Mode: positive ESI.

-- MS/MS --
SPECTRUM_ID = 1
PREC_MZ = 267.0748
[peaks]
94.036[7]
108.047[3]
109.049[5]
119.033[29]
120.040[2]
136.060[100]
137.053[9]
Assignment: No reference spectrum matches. Ranked ion formulas (unconfirmed): C8H16N2O6P+, score 0.13. Observed at 134 s.

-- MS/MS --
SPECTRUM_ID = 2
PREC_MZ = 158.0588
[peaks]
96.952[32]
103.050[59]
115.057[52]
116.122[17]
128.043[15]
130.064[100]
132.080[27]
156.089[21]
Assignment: Ion formula probably C10H8NO+. Much of the strong signal is not assigned to this ion. Observed at 201 s.

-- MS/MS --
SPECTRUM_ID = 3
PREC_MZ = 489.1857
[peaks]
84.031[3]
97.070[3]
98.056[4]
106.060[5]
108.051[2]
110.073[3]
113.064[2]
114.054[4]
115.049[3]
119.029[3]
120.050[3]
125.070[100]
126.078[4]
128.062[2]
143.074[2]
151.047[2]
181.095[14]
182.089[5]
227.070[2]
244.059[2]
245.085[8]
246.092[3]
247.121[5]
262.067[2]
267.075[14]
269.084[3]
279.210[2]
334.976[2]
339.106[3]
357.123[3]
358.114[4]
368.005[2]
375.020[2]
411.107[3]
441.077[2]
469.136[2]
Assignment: Ion formula probably C20H33N4O6S2+. A better scan would help confirm this. Observed at 207 s.
Annotated peaks: 114.054: C5H8NO2+ | 125.070: C6H9N2O+ | 181.095: C9H13N2O2+ | 358.114: C16H24NO4S2+
Candidates for C10H16N2O3S [2M+H]+, with the chance of each: 0.30 Cyclo(L-Pro-OMet), C[S+]([O-])CCC1NC(=O)C2CCCN2C1=O | 0.70 something else

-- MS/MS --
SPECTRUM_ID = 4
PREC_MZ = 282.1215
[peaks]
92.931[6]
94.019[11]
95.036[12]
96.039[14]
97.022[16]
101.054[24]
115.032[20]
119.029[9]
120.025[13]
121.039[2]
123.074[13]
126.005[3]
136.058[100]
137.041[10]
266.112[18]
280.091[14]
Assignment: Likely formula C11H15N5O4 ([M+H]+, ion C11H16N5O4+). A better scan would help confirm this. Observed at 190 s.

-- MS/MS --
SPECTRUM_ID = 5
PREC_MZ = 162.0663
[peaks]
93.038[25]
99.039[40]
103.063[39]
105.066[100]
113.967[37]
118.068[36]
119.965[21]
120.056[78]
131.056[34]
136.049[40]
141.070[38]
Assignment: Composition C8H8N3O+; not identified further. A better scan would help confirm this. Much of the strong signal is not assigned to this ion. Observed at 232 s.

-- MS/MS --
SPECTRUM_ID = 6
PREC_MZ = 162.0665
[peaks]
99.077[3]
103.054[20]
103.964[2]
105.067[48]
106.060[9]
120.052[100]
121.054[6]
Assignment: Composition C8H8N3O+; not identified further. A better scan would help confirm this. Much of the strong signal is not assigned to this ion. Observed at 241 s.

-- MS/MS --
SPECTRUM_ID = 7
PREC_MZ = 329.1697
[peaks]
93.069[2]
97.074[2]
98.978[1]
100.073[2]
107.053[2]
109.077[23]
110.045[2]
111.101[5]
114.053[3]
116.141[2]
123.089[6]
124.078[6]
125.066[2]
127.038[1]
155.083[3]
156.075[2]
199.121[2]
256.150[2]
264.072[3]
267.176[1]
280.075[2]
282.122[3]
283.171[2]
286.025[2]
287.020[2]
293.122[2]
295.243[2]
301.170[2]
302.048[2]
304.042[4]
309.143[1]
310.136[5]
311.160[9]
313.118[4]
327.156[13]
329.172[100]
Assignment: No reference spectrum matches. Formula: undetermined. Precursor loses H2O to 311.160. Low-mass fragments fit 116.141 C7H18N+, 109.077 C6H9N2+. Observed at 225 s.

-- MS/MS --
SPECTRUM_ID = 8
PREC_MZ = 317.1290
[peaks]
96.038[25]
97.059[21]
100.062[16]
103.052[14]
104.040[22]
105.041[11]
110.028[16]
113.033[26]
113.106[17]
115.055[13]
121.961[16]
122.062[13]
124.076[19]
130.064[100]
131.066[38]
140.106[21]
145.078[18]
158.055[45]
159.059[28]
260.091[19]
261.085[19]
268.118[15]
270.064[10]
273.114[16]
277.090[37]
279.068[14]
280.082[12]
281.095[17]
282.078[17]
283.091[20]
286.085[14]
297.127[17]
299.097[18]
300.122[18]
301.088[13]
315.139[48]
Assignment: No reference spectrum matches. Formula: undetermined. Precursor loses CH5N to 286.085. Low-mass fragments fit 113.106 C6H13N2+. Observed at 239 s.

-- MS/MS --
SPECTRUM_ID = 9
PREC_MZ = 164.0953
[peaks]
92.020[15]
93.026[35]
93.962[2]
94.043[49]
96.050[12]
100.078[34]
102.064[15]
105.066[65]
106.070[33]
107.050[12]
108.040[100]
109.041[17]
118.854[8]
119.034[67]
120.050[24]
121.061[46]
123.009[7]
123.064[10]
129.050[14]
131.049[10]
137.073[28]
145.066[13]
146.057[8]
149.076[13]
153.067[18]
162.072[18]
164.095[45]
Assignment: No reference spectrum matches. Formula: undetermined. Precursor loses CH2O2 + H2O to 100.078. Observed at 189 s.

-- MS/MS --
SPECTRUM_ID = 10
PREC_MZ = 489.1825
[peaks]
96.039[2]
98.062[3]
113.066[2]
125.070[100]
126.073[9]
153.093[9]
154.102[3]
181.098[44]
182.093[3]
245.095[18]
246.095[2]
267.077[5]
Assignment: Ion formula probably C20H33N4O6S2+. Observed at 218 s.
Annotated peaks: 125.070: C6H9N2O+
Candidates for C10H16N2O3S [2M+H]+, with the chance of each: 0.30 Cyclo(L-Pro-OMet), C[S+]([O-])CCC1NC(=O)C2CCCN2C1=O | 0.70 something else

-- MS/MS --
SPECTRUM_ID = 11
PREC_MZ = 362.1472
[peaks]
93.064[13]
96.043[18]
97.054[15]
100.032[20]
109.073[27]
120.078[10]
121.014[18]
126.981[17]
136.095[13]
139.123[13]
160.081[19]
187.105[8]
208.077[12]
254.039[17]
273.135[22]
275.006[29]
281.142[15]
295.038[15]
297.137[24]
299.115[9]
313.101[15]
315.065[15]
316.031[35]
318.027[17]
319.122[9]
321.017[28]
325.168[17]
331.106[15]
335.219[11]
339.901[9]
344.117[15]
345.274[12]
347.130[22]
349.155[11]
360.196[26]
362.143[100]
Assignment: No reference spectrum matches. Formula: undetermined. Precursor loses CH5N to 331.106. Low-mass fragments fit 139.123 C8H15N2+, 136.095 C5H14NO3+. Observed at 228 s.

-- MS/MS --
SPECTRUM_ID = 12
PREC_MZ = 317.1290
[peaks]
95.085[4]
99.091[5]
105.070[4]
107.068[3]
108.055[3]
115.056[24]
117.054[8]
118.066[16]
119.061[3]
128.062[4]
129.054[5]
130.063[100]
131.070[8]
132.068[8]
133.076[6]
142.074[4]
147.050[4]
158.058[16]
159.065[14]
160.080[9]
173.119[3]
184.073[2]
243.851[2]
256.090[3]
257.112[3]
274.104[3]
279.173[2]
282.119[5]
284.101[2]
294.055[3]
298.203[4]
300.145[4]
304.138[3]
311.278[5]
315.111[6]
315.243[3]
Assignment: Ion formula probably C20H17N2O2+. Observed at 249 s.
Annotated peaks: 105.070: C8H9+ | 118.066: C8H8N+ | 130.063: C9H8N+ | 133.076: C8H9N2+ | 158.058: C10H8NO+

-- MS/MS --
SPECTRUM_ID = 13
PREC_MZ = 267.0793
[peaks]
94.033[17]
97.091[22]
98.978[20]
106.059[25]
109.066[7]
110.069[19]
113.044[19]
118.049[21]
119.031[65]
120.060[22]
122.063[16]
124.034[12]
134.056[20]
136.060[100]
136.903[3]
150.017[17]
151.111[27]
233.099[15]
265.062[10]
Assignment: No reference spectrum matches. Formula: undetermined. Low-mass fragments fit 118.049 C4H8NO3+, 109.066 C7H9O+. Observed at 194 s.

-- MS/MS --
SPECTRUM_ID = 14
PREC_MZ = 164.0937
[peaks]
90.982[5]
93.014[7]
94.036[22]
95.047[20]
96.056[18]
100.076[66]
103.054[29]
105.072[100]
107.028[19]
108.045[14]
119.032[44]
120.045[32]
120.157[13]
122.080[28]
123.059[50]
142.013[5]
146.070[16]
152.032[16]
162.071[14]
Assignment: Ion formula probably C7H10N5+. Much of the strong signal is not assigned to this ion. Observed at 178 s.

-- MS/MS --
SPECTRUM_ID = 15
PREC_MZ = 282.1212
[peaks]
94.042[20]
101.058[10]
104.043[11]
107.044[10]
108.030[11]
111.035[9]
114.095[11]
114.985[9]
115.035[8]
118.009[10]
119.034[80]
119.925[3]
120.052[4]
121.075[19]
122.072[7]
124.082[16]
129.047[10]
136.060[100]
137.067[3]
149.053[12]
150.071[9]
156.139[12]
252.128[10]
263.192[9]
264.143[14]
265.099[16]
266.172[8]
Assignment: Likely formula C11H15N5O4 ([M+H]+, ion C11H16N5O4+). Observed at 196 s.
Annotated peaks: 101.058: C5H9O2+ | 107.044: C2H7N2O3+ | 121.075: C7H9N2+ | 122.072: C6H8N3+

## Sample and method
Sample origin: Bacteria (unidentified marine isolate)
Acquired on: micrOTOF-Q II
Study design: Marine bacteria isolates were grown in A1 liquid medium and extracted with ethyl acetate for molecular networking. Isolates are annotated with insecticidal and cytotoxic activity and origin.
Extract: ethyl acetate
Material: bacterial culture extract
Insecticidal activity class: C
Medium: A1 liquid medium
Method: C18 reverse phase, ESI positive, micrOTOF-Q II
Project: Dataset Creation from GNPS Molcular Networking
Keywords: Marine, Bacteria
